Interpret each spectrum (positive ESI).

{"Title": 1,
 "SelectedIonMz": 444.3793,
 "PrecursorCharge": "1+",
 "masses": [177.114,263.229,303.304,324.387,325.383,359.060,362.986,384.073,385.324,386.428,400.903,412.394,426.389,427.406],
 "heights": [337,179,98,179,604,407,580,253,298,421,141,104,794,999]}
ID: Reads as siloxane background ion. A better scan would help confirm this. Confidence 0.93. It comes off at 10.3 min.

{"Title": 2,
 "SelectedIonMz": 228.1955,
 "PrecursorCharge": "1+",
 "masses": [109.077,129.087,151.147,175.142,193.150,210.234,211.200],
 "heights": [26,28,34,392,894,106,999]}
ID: The ion is C13H26NO2+. A better scan would help confirm this. Much of the strong signal is not assigned to this ion. It comes off at 10.4 min.

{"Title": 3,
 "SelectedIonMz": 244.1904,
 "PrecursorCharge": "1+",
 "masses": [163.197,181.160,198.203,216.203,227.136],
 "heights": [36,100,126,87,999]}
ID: The ion is C13H26NO3+. A better scan would help confirm this. Much of the strong signal is not assigned to this ion. It comes off at 10.4 min.

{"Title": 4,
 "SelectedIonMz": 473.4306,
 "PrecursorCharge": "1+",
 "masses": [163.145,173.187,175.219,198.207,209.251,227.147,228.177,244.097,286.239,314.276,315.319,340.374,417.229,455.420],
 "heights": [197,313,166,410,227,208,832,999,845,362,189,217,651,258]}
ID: Ion formula probably C27H57N2O4+. It comes off at 10.5 min.

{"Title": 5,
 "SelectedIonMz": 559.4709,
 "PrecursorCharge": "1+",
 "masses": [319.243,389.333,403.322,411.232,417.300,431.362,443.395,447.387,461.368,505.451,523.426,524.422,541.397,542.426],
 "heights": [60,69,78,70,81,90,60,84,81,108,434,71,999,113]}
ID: Ion formula probably C36H63O4+. A better scan would help confirm this. Much of the strong signal is not assigned to this ion. It comes off at 10.7 min.

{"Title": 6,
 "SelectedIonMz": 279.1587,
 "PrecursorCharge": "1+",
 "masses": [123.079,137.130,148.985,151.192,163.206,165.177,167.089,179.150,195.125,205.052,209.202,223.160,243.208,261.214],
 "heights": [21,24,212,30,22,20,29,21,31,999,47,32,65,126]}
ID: The ion is C16H23O4+. A better scan would help confirm this. Much of the strong signal is not assigned to this ion. It comes off at 10.8 min.

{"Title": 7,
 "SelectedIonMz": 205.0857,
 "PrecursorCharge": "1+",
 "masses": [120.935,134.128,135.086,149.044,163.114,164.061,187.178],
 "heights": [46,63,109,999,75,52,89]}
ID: Ion formula probably C12H13O3+. A better scan would help confirm this. Much of the strong signal is not assigned to this ion. It comes off at 10.9 min.

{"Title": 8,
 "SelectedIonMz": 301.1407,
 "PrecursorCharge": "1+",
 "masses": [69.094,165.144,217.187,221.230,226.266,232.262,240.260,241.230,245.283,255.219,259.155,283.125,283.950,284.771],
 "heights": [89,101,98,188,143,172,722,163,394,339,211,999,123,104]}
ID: Ion formula probably C16H22NaO4+. A better scan would help confirm this. Much of the strong signal is not assigned to this ion. It comes off at 11.1 min.

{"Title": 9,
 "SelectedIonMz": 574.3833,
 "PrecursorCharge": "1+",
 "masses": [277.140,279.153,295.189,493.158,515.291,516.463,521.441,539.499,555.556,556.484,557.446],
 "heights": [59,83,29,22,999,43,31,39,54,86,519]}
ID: Ion formula probably C28H58NNaO7P+. A better scan would help confirm this. Much of the strong signal is not assigned to this ion. It comes off at 11.2 min.

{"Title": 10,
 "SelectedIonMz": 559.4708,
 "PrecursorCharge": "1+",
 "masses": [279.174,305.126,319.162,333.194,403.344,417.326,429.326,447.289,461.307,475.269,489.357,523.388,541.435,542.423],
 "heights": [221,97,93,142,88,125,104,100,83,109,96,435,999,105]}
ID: Ion formula probably C36H63O4+. A better scan would help confirm this. Much of the strong signal is not assigned to this ion. It comes off at 11.6 min.

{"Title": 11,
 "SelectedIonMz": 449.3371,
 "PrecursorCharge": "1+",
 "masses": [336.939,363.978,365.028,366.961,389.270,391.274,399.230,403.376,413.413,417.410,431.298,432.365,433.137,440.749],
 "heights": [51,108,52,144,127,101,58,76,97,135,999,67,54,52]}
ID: Ion formula probably C26H45N2O4+. A better scan would help confirm this. Much of the strong signal is not assigned to this ion. It comes off at 11.6 min.

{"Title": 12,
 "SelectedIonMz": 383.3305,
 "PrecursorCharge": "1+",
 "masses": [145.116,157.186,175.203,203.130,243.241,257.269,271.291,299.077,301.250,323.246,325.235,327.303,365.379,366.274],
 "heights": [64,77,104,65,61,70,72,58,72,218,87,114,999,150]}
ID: Ion formula probably C27H43O+. A better scan would help confirm this. Much of the strong signal is not assigned to this ion. It comes off at 11.7 min.

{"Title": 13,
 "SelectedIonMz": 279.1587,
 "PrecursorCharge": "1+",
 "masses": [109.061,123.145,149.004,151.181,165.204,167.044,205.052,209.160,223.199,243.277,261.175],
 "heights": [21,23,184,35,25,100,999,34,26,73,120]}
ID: The ion is C16H23O4+. A better scan would help confirm this. Much of the strong signal is not assigned to this ion. It comes off at 11.7 min.

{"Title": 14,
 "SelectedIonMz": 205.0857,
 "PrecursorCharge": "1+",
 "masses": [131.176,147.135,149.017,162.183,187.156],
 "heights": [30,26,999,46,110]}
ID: Ion formula probably C12H13O3+. A better scan would help confirm this. Much of the strong signal is not assigned to this ion. It comes off at 11.7 min.

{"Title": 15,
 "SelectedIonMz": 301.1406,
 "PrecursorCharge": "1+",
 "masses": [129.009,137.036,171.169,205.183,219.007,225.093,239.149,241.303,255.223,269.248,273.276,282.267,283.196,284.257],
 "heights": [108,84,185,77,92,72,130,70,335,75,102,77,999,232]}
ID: The ion is C16H22NaO4+. A better scan would help confirm this. Much of the strong signal is not assigned to this ion. It comes off at 11.8 min.

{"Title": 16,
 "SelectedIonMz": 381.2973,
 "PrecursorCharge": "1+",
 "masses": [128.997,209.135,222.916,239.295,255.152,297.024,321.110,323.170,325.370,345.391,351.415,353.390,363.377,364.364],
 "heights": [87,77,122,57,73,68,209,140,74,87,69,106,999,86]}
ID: Ion formula probably C21H42NaO4+. A better scan would help confirm this. It comes off at 11.9 min.

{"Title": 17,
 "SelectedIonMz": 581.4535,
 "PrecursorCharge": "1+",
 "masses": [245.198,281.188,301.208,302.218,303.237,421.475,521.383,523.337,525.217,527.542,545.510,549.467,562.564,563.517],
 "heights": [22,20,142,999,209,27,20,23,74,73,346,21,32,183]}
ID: Ion formula probably C36H62NaO4+. This ion alone may not settle the call. It comes off at 12.0 min.

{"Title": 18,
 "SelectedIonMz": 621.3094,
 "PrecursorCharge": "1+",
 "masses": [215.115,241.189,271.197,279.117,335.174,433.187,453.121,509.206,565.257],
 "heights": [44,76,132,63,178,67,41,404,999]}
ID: The ion is C33H51O7P2+. A better scan would help confirm this. Much of the strong signal is not assigned to this ion. It comes off at 12.3 min.

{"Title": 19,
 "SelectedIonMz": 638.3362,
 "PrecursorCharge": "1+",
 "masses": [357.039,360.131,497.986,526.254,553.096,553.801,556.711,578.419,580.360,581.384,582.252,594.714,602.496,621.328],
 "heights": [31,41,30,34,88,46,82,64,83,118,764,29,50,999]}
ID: Ion formula probably C33H54NO7P2+. This ion alone may not settle the call. Much of the strong signal is not assigned to this ion. It comes off at 12.3 min.

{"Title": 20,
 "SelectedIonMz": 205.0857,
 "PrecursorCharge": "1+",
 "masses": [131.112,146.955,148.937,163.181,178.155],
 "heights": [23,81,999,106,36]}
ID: Ion formula probably C12H13O3+. A better scan would help confirm this. Much of the strong signal is not assigned to this ion. It comes off at 12.4 min.

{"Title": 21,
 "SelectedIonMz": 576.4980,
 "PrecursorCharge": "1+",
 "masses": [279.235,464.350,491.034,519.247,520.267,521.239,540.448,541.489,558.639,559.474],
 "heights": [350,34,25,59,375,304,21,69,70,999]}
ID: Ion formula probably C36H66NO4+. Much of the strong signal is not assigned to this ion. It comes off at 12.4 min.

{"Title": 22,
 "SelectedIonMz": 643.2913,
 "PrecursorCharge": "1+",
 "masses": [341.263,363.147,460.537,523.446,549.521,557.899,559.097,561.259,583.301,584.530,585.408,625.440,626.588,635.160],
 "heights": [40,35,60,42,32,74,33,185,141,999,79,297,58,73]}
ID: The ion is C33H50NaO7P2+. This ion alone may not settle the call. It comes off at 12.5 min.

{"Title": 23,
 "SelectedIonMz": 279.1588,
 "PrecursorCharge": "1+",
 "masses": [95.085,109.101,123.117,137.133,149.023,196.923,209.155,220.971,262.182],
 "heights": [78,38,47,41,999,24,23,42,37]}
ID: Ion C16H23O4+, likely [M+H]+ of C16H22O4; structure open. Confidence 0.94. It comes off at 12.7 min.
Structure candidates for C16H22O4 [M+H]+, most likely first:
  Dibutyl phthalate, CCCCOC(=O)c1ccccc1C(=O)OCCCC, p=0.30
  Diisobutyl phthalate, CC(C)COC(=O)c1ccccc1C(=O)OCC(C)C, p=0.11
  MEHP, CCCCC(CC)COC(=O)c1ccccc1C(=O)O, p=0.08
  Octyl hydrogen phthalate, CCCCCCCCOC(=O)c1ccccc1C(=O)O, p=0.05
  something else, p=0.46
Peaks:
  m/z 149.023 C8H5O3+
  m/z 137.133 C10H17+
  m/z 123.117 C9H15+
  m/z 95.085 C7H11+

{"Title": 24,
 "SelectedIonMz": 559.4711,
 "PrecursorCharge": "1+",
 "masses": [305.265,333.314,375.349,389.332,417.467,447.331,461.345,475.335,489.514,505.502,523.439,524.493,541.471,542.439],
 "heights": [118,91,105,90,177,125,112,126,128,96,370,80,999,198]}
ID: Ion formula probably C36H63O4+. Much of the strong signal is not assigned to this ion. It comes off at 12.7 min.

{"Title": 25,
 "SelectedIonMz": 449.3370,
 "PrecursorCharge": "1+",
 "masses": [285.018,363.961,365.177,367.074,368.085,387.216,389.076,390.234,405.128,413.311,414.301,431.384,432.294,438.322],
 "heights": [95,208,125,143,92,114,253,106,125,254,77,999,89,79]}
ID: Ion formula probably C26H45N2O4+. A better scan would help confirm this. Much of the strong signal is not assigned to this ion. It comes off at 12.8 min.

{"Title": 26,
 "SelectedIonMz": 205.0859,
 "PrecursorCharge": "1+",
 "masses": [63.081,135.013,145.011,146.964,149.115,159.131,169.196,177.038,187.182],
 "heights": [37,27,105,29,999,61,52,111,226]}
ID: Ion formula probably C12H13O3+. A better scan would help confirm this. Much of the strong signal is not assigned to this ion. It comes off at 12.8 min.

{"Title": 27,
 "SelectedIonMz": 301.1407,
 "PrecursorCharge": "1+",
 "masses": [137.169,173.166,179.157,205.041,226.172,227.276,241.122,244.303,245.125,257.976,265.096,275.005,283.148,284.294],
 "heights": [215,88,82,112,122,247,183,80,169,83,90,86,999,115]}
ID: The ion is C16H22NaO4+. This ion alone may not settle the call. Much of the strong signal is not assigned to this ion. It comes off at 12.9 min.

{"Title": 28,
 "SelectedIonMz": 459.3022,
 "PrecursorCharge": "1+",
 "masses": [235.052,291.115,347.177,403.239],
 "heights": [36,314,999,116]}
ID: Ion formula probably C28H44O3P+. Confidence 0.78. It comes off at 13.1 min.
Structure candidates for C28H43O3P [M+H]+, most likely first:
  bis(2,4-ditert-butylphenyl) hydrogen phosphite, CC(C)(C)c1ccc(OP(O)Oc2ccc(C(C)(C)C)cc2C(C)(C)C)c(C(C)(C)C)c1, p=0.45
  something else, p=0.55
Peaks:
  m/z 403.239 C24H36O3P+ (C4H8 lost)
  m/z 347.177 C20H28O3P+
  m/z 291.115 C16H20O3P+

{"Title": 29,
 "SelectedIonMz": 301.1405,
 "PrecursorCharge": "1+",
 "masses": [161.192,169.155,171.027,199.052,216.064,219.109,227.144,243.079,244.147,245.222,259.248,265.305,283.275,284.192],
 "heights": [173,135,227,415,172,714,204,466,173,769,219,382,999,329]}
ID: The ion is C16H22NaO4+. This ion alone may not settle the call. Much of the strong signal is not assigned to this ion. It comes off at 13.3 min.

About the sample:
Source: Homo sapiens
Instrument: LTQ Velos ETD
Study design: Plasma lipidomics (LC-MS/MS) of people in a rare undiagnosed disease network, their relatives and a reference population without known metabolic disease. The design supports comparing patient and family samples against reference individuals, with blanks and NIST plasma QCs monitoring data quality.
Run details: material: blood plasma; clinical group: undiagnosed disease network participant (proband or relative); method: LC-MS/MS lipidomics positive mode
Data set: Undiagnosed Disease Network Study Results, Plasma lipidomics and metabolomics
Keywords: metabolomics, lipidomics, rare disease, undiagnosed diseases, plasma
